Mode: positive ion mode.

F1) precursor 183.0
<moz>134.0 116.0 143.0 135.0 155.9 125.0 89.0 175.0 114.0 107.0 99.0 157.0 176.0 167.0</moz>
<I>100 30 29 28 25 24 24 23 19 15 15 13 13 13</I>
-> Likely inorganic or metal-containing ion. Eluted at 2.5 min.

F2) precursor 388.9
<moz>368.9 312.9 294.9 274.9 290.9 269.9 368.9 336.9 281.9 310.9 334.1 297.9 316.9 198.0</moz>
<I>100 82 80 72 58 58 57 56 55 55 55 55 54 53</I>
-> Likely inorganic or metal-containing ion. Eluted at 2.6 min.

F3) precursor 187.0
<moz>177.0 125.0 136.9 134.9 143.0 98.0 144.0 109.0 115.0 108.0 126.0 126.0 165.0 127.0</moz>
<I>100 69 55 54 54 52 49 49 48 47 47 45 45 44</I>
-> Likely inorganic or metal-containing ion. Eluted at 2.4 min.

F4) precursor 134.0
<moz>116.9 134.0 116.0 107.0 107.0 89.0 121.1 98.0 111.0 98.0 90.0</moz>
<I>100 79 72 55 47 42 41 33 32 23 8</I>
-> Likely inorganic or metal-containing ion. Eluted at 2.7 min.

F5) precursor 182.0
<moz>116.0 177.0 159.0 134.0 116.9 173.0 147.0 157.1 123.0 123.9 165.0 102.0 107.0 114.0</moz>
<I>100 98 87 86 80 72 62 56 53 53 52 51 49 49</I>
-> Likely inorganic or metal-containing ion. Eluted at 3.5 min.

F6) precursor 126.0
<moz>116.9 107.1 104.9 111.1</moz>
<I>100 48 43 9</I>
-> Likely inorganic or metal-containing ion. Eluted at 2.7 min.

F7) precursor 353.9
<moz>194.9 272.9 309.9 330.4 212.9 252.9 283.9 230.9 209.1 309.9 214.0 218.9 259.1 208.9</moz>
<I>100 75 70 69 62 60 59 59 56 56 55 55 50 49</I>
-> Likely inorganic or metal-containing ion. Eluted at 2.6 min.

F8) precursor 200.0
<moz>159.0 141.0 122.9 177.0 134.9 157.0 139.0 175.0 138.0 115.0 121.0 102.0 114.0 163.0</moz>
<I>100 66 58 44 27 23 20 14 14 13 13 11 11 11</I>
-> Likely inorganic or metal-containing ion. Eluted at 2.7 min.

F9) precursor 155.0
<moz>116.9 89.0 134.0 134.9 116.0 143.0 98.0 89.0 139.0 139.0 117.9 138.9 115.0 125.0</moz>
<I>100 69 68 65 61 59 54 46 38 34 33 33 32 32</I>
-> Likely inorganic or metal-containing ion. Eluted at 2.6 min.

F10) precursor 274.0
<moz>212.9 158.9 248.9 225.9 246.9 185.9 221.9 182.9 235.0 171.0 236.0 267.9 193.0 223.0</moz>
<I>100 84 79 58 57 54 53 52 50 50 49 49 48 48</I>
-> Likely inorganic or metal-containing ion. Eluted at 2.5 min.

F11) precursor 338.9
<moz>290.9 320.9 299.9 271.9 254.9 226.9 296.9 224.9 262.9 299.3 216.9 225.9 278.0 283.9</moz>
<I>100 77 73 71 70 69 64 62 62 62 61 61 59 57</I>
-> Likely inorganic or metal-containing ion. Eluted at 2.4 min.

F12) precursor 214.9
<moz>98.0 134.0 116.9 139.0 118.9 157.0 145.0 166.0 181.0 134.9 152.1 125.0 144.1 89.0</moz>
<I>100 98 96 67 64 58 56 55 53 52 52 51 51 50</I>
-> Likely inorganic or metal-containing ion. Eluted at 2.5 min.

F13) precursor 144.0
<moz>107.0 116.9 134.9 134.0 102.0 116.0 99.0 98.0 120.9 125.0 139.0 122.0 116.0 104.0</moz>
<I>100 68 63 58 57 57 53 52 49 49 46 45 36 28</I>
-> Likely inorganic or metal-containing ion. Eluted at 2.7 min.

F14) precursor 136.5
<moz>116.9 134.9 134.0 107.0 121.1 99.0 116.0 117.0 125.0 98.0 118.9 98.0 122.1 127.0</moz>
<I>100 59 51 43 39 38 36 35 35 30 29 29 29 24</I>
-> Likely inorganic or metal-containing ion. Eluted at 3.3 min.

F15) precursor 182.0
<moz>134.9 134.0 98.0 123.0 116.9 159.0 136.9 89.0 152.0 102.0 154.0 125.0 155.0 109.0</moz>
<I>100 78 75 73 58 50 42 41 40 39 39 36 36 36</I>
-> Likely inorganic or metal-containing ion. Eluted at 2.9 min.

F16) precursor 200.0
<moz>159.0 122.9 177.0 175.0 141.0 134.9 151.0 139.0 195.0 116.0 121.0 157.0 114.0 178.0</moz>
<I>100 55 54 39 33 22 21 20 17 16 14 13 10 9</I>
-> Likely inorganic or metal-containing ion. Eluted at 3.4 min.

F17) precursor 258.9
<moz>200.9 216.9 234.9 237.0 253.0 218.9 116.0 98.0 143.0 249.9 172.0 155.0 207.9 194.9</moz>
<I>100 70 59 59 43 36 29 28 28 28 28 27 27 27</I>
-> Likely inorganic or metal-containing ion. Eluted at 2.5 min.

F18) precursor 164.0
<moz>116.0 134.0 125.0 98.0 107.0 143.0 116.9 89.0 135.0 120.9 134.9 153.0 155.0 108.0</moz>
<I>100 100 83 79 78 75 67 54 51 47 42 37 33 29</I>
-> Likely inorganic or metal-containing ion. Eluted at 2.6 min.

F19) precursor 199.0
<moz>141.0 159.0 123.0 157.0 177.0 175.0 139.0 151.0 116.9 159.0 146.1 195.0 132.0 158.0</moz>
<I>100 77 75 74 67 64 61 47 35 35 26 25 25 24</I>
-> Likely inorganic or metal-containing ion. This scan alone may not settle the call. Eluted at 2.8 min.

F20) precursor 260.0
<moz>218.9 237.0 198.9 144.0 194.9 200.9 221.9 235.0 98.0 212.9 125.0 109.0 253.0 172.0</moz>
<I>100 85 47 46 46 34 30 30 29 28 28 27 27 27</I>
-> Likely inorganic or metal-containing ion. Eluted at 2.6 min.

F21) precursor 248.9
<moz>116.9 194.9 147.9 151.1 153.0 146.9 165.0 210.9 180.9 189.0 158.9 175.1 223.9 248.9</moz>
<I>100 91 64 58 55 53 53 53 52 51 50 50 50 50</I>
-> Likely inorganic or metal-containing ion. Eluted at 2.5 min.

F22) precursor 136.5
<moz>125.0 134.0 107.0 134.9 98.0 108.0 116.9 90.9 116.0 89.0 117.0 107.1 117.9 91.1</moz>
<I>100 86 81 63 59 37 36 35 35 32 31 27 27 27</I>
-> Likely inorganic or metal-containing ion. Eluted at 2.7 min.

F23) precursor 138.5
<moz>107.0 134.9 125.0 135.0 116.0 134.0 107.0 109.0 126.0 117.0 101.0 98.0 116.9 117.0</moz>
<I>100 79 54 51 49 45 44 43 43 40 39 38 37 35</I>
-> Likely inorganic or metal-containing ion. Eluted at 2.7 min.

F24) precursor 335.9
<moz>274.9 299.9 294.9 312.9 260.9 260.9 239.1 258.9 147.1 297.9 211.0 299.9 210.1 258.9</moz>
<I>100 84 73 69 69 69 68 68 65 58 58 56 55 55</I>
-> Likely inorganic or metal-containing ion. Eluted at 2.6 min.

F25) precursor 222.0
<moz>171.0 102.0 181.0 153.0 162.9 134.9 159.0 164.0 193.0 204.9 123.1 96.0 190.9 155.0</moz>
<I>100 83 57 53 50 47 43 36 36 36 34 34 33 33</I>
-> Likely inorganic or metal-containing ion. Eluted at 2.4 min.

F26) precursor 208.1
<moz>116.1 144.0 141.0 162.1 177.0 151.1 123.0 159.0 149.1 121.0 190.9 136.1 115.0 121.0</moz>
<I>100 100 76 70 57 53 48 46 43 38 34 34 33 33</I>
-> Best ion formula, uncertain: C7H14NO4S+. This spectrum alone may not be enough to confirm it. Eluted at 2.8 min.

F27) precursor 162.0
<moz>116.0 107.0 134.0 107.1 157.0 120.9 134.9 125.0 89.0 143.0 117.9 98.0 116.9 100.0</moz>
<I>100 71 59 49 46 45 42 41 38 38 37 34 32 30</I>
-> Likely inorganic or metal-containing ion. Eluted at 2.7 min.

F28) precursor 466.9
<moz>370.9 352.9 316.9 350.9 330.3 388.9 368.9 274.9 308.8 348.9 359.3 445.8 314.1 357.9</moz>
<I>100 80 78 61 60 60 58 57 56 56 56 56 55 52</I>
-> Likely inorganic or metal-containing ion. Eluted at 2.4 min.

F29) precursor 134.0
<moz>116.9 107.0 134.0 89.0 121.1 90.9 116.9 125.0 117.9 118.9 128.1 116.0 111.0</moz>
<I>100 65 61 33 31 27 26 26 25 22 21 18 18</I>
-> Likely inorganic or metal-containing ion. Eluted at 3.2 min.
